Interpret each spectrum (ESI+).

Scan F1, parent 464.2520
464.2523 100 precursor
458.8397 2
401.4132 2
208.1334 4 C12H18NO2+
166.0859 2 C9H12NO2+
140.0685 2 C5H11NNaO2+
136.0757 6 C8H10NO+
130.0862 2 C6H12NO2+
129.1019 3 C6H13N2O+
121.1359 2
120.0807 7 C8H10N+
110.0714 2 C5H8N3+
86.0965 23 C5H12N+
84.0809 8 C5H10N+
84.0444 2 C4H6NO+
72.0810 7 C4H10N+
70.0724 1
70.0654 7 C4H8N+
56.0502 1 C3H6N+
55.0545 1 C4H7+
50.0713 1
Annotation: Likely formula C25H35N3O4 ([M+Na]+, ion C25H35N3NaO4+). This ion alone may not settle the call. Estimated probability 0.84. RT = 2.8 min

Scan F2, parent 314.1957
296.1462 8
278.1394 8
255.1756 6
251.1267 10 C14H19O4+ (loss of C2H9NO)
236.1283 10 C13H18NO3+ (loss of C3H10O2)
233.1167 6 C14H17O3+ (loss of C2H11NO2)
232.9284 7
191.1065 8
163.8308 6
149.0597 21 C9H9O2+
134.9340 6
126.0913 100
120.0808 7
109.1007 6 C8H13+
86.0963 7
83.0856 36 C6H11+
55.0547 11 C4H7+
Annotation: Tentative composition C16H28NO5+. This ion alone may not settle the call. Estimated probability 0.55. RT = 3.2 min

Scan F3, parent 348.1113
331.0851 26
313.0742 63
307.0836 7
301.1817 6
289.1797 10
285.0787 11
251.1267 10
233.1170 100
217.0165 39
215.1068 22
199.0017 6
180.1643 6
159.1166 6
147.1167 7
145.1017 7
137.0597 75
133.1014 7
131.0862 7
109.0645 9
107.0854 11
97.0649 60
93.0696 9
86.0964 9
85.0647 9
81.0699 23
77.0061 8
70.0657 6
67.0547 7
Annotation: Precursor loses NH3 to 331.0851, H2O + NH3 to 313.0742. By mass alone: 159.1166 C12H15+, 147.1167 C11H15+, 145.1017 C11H13+, 133.1014 C10H13+, 131.0862 C10H11+, 107.0854 C8H11+, 97.0649 C6H9O+, 93.0696 C7H9+, 86.0964 C5H12N+, 85.0647 C5H9O+, 81.0699 C6H9+, 70.0657 C4H8N+, 67.0547 C5H7+. Candidate ion formulas, none certain: C17H19ClN3O3+ (score 0.25, explains 93%). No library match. RT = 3.4 min

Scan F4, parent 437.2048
437.2030 100 precursor
232.8600 4
221.9130 4
202.2175 4
180.1013 5 C10H14NO2+
149.0232 4 C8H5O3+
121.1004 4 C9H13+
120.8580 3
120.0812 5 C8H10N+
87.0198 3
86.0963 14 C5H12N+
84.0808 5 C5H10N+
72.0811 8 C4H10N+
70.0655 9 C4H8N+
Annotation: Likely formula C23H30N2O5 ([M+Na]+, ion C23H30N2NaO5+). Class: Phenols. This ion alone may not settle the call. Estimated probability 0.87. RT = 3.4 min

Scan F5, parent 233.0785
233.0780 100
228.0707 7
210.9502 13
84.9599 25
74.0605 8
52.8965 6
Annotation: Tentative composition C11H14NaO4+. RT = 3.4 min

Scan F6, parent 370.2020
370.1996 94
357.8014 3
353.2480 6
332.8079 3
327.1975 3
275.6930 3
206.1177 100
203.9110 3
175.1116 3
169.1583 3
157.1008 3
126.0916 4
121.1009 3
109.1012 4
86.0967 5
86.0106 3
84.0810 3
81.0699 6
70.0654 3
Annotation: By mass alone: 86.0967 C5H12N+, 81.0699 C6H9+. Candidate ion formulas, none certain: C22H28NO4+ (score 0.48, explains 69%). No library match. RT = 3.5 min

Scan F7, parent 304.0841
304.0847 19 precursor
263.0779 2
262.0741 100 C10H16NO5S+ (loss of C2H2O)
248.0222 3
244.1381 1
224.1285 6 C12H18NO3+ (loss of SO3)
206.0112 3
183.1200 3
182.1176 80 C10H16NO2+
181.1053 5
180.1017 34 C10H14NO2+
168.0656 8 C8H10NO3+
164.1083 2
146.0600 2
138.0918 2
126.0547 7 C6H8NO2+
124.0756 7 C7H10NO+
96.0812 1
93.0701 2
83.0863 1
59.9755 1
57.0703 2
Annotation: Tentative composition C12H18NO6S+. Estimated probability 0.66. RT = 3.5 min

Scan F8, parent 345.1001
327.2313 94
327.1966 9
309.2211 18
281.2271 10
271.2051 10
253.1951 100
231.0323 47 C9H11O5S+
219.1367 6
199.1474 10
187.1483 8 C14H19+
185.1320 8 C14H17+
173.1327 21 C13H17+
171.1168 10 C13H15+
161.1327 26 C12H17+
159.1171 46 C12H15+
151.0752 32 C9H11O2+
147.1167 19 C11H15+
145.1012 28 C11H13+
135.1165 20 C10H15+
133.1007 10 C10H13+
131.0854 10 C10H11+
121.1013 26 C9H13+
119.0859 9 C9H11+
107.0856 24 C8H11+
105.0698 23 C8H9+
95.0856 21 C7H11+
93.0698 19 C7H9+
81.0700 33 C6H9+
Annotation: Ion formula C15H21O7S+; adduct and structure open. This ion alone may not settle the call. Estimated probability 0.94. RT = 3.6 min

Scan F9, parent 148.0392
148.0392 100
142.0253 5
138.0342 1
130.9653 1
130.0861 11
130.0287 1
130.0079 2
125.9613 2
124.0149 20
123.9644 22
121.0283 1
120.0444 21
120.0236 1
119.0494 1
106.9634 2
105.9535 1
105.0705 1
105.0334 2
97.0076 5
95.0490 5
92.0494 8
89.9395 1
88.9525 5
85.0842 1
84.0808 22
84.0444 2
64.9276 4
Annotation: Likely formula C8H5NO2 ([M+H]+, ion C8H6NO2+). RT = 3.6 min

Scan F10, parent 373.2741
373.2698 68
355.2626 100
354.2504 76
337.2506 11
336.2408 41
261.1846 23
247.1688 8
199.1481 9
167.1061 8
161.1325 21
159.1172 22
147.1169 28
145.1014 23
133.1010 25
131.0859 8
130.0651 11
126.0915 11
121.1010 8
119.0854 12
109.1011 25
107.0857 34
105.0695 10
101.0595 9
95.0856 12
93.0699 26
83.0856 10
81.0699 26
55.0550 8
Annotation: Precursor loses H2O to 355.2626. By mass alone: 161.1325 C12H17+, 159.1172 C12H15+, 147.1169 C11H15+, 145.1014 C11H13+, 133.1010 C10H13+, 131.0859 C10H11+, 130.0651 C9H8N+, 126.0915 C7H12NO+, 121.1010 C9H13+, 119.0854 C9H11+, 109.1011 C8H13+, 107.0857 C8H11+, 105.0695 C8H9+, 95.0856 C7H11+, 93.0699 C7H9+, 83.0856 C6H11+, 81.0699 C6H9+, 55.0550 C4H7+. No formula scored well. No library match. RT = 3.7 min

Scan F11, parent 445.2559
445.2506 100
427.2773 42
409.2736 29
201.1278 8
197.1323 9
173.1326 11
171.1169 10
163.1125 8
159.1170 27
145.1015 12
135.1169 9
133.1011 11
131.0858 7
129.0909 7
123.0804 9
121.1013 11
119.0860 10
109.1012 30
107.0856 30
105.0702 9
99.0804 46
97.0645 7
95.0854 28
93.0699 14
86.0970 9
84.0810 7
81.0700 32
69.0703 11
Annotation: By mass alone: 173.1326 C13H17+, 171.1169 C13H15+, 163.1125 C11H15O+, 159.1170 C12H15+, 145.1015 C11H13+, 135.1169 C10H15+, 133.1011 C10H13+, 131.0858 C10H11+, 129.0909 C7H13O2+, 123.0804 C8H11O+, 121.1013 C9H13+, 119.0860 C9H11+, 109.1012 C8H13+, 107.0856 C8H11+, 105.0702 C8H9+, 99.0804 C6H11O+, 95.0854 C7H11+, 93.0699 C7H9+, 86.0970 C5H12N+, 84.0810 C5H10N+, 81.0700 C6H9+, 69.0703 C5H9+. Commonly read as 86.0970 (leucine or isoleucine immonium), 84.0810 (lysine or pipecolate immonium), though other structures fit. No formula scored well. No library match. RT = 3.8 min

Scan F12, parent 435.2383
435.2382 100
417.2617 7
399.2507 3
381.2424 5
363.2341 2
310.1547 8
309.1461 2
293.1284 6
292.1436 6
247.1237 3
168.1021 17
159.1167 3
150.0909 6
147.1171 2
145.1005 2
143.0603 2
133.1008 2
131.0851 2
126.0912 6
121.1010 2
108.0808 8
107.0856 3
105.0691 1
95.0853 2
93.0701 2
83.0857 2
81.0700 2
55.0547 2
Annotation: By mass alone: 159.1167 C12H15+, 147.1171 C11H15+, 145.1005 C11H13+, 143.0603 C9H7N2+, 133.1008 C10H13+, 131.0851 C10H11+, 126.0912 C7H12NO+, 121.1010 C9H13+, 108.0808 C7H10N+, 107.0856 C8H11+, 105.0691 C8H9+, 95.0853 C7H11+, 93.0701 C7H9+, 83.0857 C6H11+, 81.0700 C6H9+, 55.0547 C4H7+. Candidate ion formulas, none certain: C25H31N4O3+ (score 0.24, explains 89%). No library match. RT = 3.9 min

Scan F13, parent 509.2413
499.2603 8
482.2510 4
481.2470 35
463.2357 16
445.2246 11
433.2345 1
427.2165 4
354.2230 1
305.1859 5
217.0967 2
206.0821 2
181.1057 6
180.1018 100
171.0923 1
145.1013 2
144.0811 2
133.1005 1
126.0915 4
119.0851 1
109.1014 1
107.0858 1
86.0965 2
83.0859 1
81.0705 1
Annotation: Precursor loses CO to 481.2470, CH2O2 to 463.2357, CH2O2 + H2O to 445.2246. No formula scored well. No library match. RT = 3.9 min

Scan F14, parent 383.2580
383.2578 100 precursor
365.2455 47
285.1839 8 C19H25O2+ (loss of C6H10O)
283.1709 10
243.1371 8 C16H19O2+
209.1319 9 C16H17+
183.1172 8 C14H15+
176.1434 7
169.1021 13 C13H13+
159.1171 6 C12H15+
147.1163 6 C11H15+
145.1015 9 C11H13+
121.1016 6 C9H13+
109.1011 7 C8H13+
107.0850 7 C8H11+
101.0598 10 C5H9O2+
95.0855 9 C7H11+
81.0700 10 C6H9+
Annotation: Ion formula C25H35O3+; adduct and structure open. Estimated probability 0.99. RT = 4.7 min

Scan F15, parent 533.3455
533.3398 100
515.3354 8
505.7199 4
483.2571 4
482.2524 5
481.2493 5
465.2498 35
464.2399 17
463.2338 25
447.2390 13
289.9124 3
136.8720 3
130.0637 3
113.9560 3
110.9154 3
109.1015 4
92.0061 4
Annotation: Precursor loses H2O to 515.3354. By mass alone: 109.1015 C8H13+. No formula scored well. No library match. RT = 4.9 min

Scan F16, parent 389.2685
389.2689 100 precursor
372.2591 14
371.2581 90 C24H35O3+ (loss of H2O)
370.2452 11
354.2531 6
353.2476 46 C24H33O2+ (loss of 2 H2O)
335.2360 20 C24H31O+ (loss of 3 H2O)
325.2529 11 C23H33O+ (loss of CH2O2 + H2O)
225.1642 8 C17H21+
189.1276 9 C13H17O+
175.1120 26 C12H15O+
173.1322 9 C13H17+
171.1168 9 C13H15+
163.1121 13 C11H15O+
161.1327 8 C12H17+
159.1171 13 C12H15+
157.1014 12 C12H13+
147.1169 13 C11H15+
145.1011 15 C11H13+
135.1167 8 C10H15+
133.1012 10 C10H13+
121.1012 8 C9H13+
109.1014 11 C8H13+
107.0856 9 C8H11+
105.0698 11 C8H9+
95.0855 22 C7H11+
93.0699 8 C7H9+
81.0699 13 C6H9+
Annotation: [M+H-2H2O]+ of C24H40O6; probably CC(CCC(=O)O)C1CCC2C3C(O)C(O)C4CC(O)CCC4(C)C3CC(O)C12C or a near isomer. Estimated probability 0.80. RT = 5.1 min.
Ranked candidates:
- 3beta,7alpha,12alpha-Trihydroxychol-5-en-24-oic Acid, CC(CCC(=O)O)C1CCC2C3C(O)C=C4CC(O)CCC4(C)C3CC(O)C12C as [M+H-H2O]+, p=11%
- CC(CCC(=O)O)C1CCC2C3C(O)C(O)C4CC(O)CCC4(C)C3CC(O)C12C as [M+H-2H2O]+, p=5%
- CC(CCC(=O)O)C1CCC2C3C(=O)C(O)C4CC(O)CCC4(C)C3CCC12C as [M+H-H2O]+, p=4%
- not listed, p=80%

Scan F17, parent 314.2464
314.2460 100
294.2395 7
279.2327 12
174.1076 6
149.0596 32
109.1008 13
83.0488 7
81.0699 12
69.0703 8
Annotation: Precursor loses HF to 294.2395. By mass alone: 109.1008 C8H13+, 81.0699 C6H9+, 69.0703 C5H9+. No formula scored well. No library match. RT = 5.3 min

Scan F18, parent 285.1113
285.1115 100 precursor
197.7701 6
181.0494 57 C9H9O4+
173.9990 6
131.0490 24 C9H7O+
120.9626 6
77.0187 6
Annotation: Likely formula C17H16O4 ([M+H]+, ion C17H17O4+). Estimated probability 0.80. RT = 5.8 min.
Ranked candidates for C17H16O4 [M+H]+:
- Alpinetin Methyl Ether, COc1cc(OC)c2c(c1)OC(c1ccccc1)CC2=O, p=17%
- Flavokawain b, COc1cc(O)c(C(=O)C=Cc2ccccc2)c(OC)c1, p=16%
- 2',4'-dihydroxy-3'-methyl-6'-methoxychalcone, COc1cc(O)c(C)c(O)c1C(=O)C=Cc1ccccc1, p=9%
- 6,7-dimethoxy-2-phenyl-2,3-dihydrochromen-4-one, COc1cc2c(cc1OC)C(=O)CC(c1ccccc1)O2, p=4%
- not listed, p=54%

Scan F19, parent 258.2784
258.2788 100 precursor
73.0975 4
69.0703 6 C5H9+
65.9644 4
62.0432 5
58.0656 40 C3H8N+
56.9652 6
Annotation: Tentative composition C16H36NO+. Estimated probability 0.88. RT = 5.9 min

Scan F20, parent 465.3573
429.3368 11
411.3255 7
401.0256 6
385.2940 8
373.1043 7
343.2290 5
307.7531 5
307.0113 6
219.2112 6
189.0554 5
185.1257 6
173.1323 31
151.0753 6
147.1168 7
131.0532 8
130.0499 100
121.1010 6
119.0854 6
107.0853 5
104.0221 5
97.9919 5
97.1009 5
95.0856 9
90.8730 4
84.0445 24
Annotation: Ion formula C28H49O5+; adduct and structure open. This scan alone may not settle the call. Some main peaks are unassigned, so the spectrum may be mixed. RT = 6.4 min

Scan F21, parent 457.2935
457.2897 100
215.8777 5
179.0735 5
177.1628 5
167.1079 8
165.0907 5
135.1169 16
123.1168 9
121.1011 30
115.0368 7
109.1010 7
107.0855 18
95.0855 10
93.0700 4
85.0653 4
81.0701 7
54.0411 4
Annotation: By mass alone: 135.1169 C10H15+, 123.1168 C9H15+, 121.1011 C9H13+, 109.1010 C8H13+, 107.0855 C8H11+, 95.0855 C7H11+, 93.0700 C7H9+, 85.0653 C5H9O+, 81.0701 C6H9+. No formula scored well. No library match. RT = 6.9 min

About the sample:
Sample origin: Rattus norvegicus
Acquired on: maXis
Study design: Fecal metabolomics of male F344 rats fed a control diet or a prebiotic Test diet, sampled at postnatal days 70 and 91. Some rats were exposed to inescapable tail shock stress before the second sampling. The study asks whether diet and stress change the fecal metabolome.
Material: feces
Method: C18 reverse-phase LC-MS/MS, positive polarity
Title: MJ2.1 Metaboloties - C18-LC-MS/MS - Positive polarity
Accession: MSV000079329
